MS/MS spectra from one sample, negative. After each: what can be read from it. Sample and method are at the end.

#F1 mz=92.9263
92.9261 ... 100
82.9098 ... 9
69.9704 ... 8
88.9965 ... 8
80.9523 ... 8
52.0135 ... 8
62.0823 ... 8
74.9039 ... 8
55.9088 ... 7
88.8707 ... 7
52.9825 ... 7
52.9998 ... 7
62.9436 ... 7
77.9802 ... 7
Likely inorganic or metal-containing ion. tR 1 s. CE 30.

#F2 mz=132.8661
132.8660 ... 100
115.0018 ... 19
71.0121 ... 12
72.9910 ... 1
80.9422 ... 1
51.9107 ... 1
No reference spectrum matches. No formula scored well. The spectrum may be mixed. tR 7 s. CE 30.

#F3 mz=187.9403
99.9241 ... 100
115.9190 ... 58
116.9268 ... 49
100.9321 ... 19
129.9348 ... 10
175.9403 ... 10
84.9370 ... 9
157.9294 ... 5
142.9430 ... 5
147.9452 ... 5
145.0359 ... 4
Likely inorganic or metal-containing ion. tR 62 s. CE 30.

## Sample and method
Species: Homo sapiens
Mass spectrometer: Thermo Q Exactive Plus Orbitrap
Material: jejunum lumen supernatant
Time: time point 6
Method: HILIC, negative mode
Sample: factor: Time point 6
Dataset: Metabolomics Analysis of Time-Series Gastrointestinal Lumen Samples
